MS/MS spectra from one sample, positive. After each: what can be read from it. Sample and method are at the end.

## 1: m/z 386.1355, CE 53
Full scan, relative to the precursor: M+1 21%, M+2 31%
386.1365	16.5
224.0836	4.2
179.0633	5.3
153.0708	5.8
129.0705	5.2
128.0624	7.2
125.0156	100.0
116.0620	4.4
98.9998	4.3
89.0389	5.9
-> Candidate ion formulas, none certain: C17H25NO7P+ (89% of fragment height); C18H25ClNO6+ (95% of fragment height). It comes off at 67 s.

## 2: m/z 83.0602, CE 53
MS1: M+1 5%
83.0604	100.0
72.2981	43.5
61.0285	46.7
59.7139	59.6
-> Ion formula C4H7N2+; adduct and structure open. This scan alone may not settle the call. Some main peaks are unassigned, so the spectrum may be mixed. It comes off at 70 s.

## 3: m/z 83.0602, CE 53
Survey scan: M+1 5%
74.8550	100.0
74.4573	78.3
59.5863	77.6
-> Ion formula C4H7N2+; adduct and structure open. This scan alone may not settle the call. Some main peaks are unassigned, so the spectrum may be mixed. It comes off at 70 s.

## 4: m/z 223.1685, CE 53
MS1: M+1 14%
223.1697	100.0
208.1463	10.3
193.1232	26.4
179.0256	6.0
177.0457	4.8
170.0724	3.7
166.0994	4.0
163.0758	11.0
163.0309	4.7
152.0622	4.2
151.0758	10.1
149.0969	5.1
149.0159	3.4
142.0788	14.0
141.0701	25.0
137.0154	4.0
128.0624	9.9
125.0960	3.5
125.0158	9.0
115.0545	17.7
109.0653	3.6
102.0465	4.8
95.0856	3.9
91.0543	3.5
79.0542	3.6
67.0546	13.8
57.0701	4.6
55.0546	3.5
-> Tentative composition C14H23O2+. It comes off at 70 s.
Peak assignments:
m/z 223.1697 C14H23O2+ precursor
m/z 208.1463 C13H20O2+•
m/z 193.1232 C12H17O2+ loss of C2H6
m/z 166.0994 C10H14O2+•
m/z 151.0758 C9H11O2+ loss of C5H12
m/z 149.0969 C10H13O+ loss of C4H10O
m/z 125.0960 C8H13O+ loss of C6H10O
m/z 115.0545 C9H7+
m/z 109.0653 C7H9O+
m/z 102.0465 C8H6+•
m/z 95.0856 C7H11+
m/z 91.0543 C7H7+
m/z 79.0542 C6H7+
m/z 67.0546 C5H7+
m/z 57.0701 C4H9+
m/z 55.0546 C4H7+

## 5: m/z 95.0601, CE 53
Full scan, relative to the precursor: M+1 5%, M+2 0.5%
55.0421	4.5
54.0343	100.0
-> Ion formula C5H7N2+; adduct and structure open. It comes off at 70 s.
Peak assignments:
m/z 54.0343 C3H4N+ loss of C2H3N

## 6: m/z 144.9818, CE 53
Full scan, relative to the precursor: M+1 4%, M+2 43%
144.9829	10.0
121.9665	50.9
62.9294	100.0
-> Likely inorganic or metal-containing ion. It comes off at 70 s.

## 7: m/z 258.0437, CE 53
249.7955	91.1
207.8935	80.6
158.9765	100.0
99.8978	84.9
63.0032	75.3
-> Likely inorganic or metal-containing ion. The spectrum may be mixed. It comes off at 73 s.

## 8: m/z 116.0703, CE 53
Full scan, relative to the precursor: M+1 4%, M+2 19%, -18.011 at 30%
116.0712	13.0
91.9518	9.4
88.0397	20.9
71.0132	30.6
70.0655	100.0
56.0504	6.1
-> Ion C5H10NO2+, likely [M+H]+ of C5H9NO2; structure open. Likely class: Carboxylic acids and derivatives. It comes off at 73 s.
Chance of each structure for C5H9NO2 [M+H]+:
0.41 Proline, O=C(O)C1CCCN1
0.59 none of these
Peak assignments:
m/z 116.0712 C5H10NO2+ precursor
m/z 88.0397 C3H6NO2+ loss of C2H4
m/z 71.0132 C3H3O2+ loss of C2H7N
m/z 70.0655 C4H8N+ loss of CH2O2
m/z 56.0504 C3H6N+ loss of C2H4O2

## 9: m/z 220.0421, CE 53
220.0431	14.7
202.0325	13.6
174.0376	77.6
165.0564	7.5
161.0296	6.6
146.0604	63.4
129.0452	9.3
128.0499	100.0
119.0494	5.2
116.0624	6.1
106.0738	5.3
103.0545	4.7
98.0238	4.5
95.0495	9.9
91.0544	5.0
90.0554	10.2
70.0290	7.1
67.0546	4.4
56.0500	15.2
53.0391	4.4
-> Tentatively 2-quinolin-2-ylsulfanylacetic acid, O=C(O)CSc1ccc2ccccc2n1 (C11H9NO2S, [M+H]+). The spectrum may be mixed. It comes off at 74 s.
Chance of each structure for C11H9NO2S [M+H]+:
0.53 2-quinolin-2-ylsulfanylacetic acid, O=C(O)CSc1ccc2ccccc2n1
0.47 none of these
Peak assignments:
m/z 220.0431 C11H10NO2S+ precursor
m/z 202.0325 C11H8NOS+ loss of H2O
m/z 174.0376 C10H8NS+ loss of CH2O2
m/z 146.0604 C9H8NO+ loss of C2H2OS
m/z 128.0499 C9H6N+ loss of C2H4O2S
m/z 119.0494 C8H7O+
m/z 103.0545 C8H7+
m/z 98.0238 C4H4NO2+
m/z 95.0495 C6H7O+
m/z 91.0544 C7H7+
m/z 70.0290 C3H4NO+
m/z 67.0546 C5H7+
m/z 56.0500 C3H6N+
m/z 53.0391 C4H5+

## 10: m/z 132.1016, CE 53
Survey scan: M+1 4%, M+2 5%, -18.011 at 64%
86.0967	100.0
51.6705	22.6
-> Ion C6H14NO2+, likely [M+H]+ of C6H13NO2; structure open. Likely class: Carboxylic acids and derivatives. This scan alone may not settle the call. It comes off at 74 s.
Chance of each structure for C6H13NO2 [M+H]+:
0.25 Isoleucine, CCC(C)C(N)C(=O)O
0.04 Leucine, CC(C)CC(N)C(=O)O
0.71 none of these
Peak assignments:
m/z 86.0967 C5H12N+ loss of CH2O2

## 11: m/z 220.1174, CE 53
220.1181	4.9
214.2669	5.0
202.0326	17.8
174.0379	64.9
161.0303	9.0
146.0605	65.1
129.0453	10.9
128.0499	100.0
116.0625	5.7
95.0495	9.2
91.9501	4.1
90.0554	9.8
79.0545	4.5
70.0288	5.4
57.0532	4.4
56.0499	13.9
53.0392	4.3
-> Unassigned. The spectrum may be mixed. It comes off at 74 s.

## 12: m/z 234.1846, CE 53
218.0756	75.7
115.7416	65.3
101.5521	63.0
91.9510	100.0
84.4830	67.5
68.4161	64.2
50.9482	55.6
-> Tentative composition C15H24NO+. Some main peaks are unassigned, so the spectrum may be mixed. The spectrum may be mixed. It comes off at 77 s.

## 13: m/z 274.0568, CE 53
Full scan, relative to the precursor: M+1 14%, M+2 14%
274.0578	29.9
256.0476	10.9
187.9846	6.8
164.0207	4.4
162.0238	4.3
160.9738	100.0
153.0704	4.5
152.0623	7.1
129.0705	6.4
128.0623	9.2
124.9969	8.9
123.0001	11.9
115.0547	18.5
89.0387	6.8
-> Tentative composition C13H16Cl2NO+. What was isolated is the M+2 isotope of that ion. It comes off at 77 s.

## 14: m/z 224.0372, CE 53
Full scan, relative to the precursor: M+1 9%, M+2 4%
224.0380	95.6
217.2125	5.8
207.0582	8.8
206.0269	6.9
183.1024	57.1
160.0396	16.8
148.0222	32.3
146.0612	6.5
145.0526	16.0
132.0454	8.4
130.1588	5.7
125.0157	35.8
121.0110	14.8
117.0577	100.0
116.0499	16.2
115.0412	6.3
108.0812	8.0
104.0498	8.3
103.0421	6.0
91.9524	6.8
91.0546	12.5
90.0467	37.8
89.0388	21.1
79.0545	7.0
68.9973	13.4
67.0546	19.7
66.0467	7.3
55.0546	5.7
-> Tentative composition C10H10NO3S+. It comes off at 77 s.
Chance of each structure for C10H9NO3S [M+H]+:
0.33 2-methylsulfonyl-1H-indole-3-carbaldehyde, CS(=O)(=O)c1[nH]c2ccccc2c1C=O
0.23 3-methylsulfonyl-1H-quinolin-4-one, CS(=O)(=O)c1c[nH]c2ccccc2c1=O
0.44 none of these
Peak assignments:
m/z 224.0380 C10H10NO3S+ precursor
m/z 206.0269 C10H8NO2S+ loss of H2O
m/z 160.0396 C9H6NO2+ loss of CH4OS
m/z 148.0222 C8H6NS+ loss of C2H4O3
m/z 146.0612 C9H8NO+ loss of CH2O2S
m/z 145.0526 C9H7NO+•
m/z 132.0454 C8H6NO+ loss of C2H4O2S
m/z 121.0110 C7H5S+
m/z 117.0577 C8H7N+•
m/z 116.0499 C8H6N+
m/z 108.0812 C7H10N+
m/z 104.0498 C7H6N+
m/z 91.0546 C7H7+
m/z 90.0467 C7H6+•
m/z 89.0388 C7H5+
m/z 79.0545 C6H7+
m/z 68.9973 C3HO2+
m/z 67.0546 C5H7+
m/z 55.0546 C4H7+

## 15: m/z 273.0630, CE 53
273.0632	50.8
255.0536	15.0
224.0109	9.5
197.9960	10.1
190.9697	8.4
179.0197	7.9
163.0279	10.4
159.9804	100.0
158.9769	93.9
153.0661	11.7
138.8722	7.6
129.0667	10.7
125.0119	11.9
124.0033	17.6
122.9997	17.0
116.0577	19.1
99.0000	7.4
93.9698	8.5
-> Tentative composition C13H16Cl2NO+. What was isolated is the M+1 isotope of that ion. It comes off at 77 s.

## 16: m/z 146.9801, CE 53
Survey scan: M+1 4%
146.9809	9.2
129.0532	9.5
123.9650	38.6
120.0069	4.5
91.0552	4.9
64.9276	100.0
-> Likely inorganic or metal-containing ion. It comes off at 77 s.

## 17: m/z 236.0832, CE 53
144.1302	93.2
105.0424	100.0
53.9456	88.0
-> Ion formula C13H15ClNO+; adduct and structure open. This scan alone may not settle the call. Some main peaks are unassigned, so the spectrum may be mixed. The spectrum may be mixed. It comes off at 80 s.

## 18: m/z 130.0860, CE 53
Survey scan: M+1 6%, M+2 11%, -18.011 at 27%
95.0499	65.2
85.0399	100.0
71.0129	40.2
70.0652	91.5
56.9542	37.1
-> Ion formula C6H12NO2+; adduct and structure open. It comes off at 81 s.
Chance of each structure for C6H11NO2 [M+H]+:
0.07 O=C(O)CC1CCCN1
0.06 2-(1,3-dioxol-2-yl)-N-methylethanamine, CNCCC1OC=CO1
0.05 3-(1,3-dioxol-2-yl)propan-1-amine, NCCCC1OC=CO1
0.05 Methyl D-prolinate, COC(=O)C1CCCN1
0.77 none of these
Peak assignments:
m/z 95.0499 C6H7O+ loss of H2O + NH3
m/z 71.0129 C3H3O2+ loss of C3H9N
m/z 70.0652 C4H8N+ loss of C2H4O2

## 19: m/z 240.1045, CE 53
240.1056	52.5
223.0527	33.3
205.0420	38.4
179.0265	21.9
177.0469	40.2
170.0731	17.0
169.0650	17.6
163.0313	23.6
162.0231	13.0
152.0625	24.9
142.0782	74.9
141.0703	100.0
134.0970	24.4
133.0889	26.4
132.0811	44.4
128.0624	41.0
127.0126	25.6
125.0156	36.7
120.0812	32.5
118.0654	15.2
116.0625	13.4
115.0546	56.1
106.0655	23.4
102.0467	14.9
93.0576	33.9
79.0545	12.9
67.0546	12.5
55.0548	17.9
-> Candidate ion formulas, none certain: C12H18NO2S+ (59% of fragment height). The spectrum may be mixed. It comes off at 84 s.

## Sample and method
Organism or sample type: Rattus norvegicus
Instrument: Thermo Q Exactive Orbitrap
Treatment: fluoxetine
Health: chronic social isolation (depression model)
Material: serum
Dose: 15 mg/kg/day
Time: 3 weeks treatment
Sample metadata: group: Chronic social isolation
Data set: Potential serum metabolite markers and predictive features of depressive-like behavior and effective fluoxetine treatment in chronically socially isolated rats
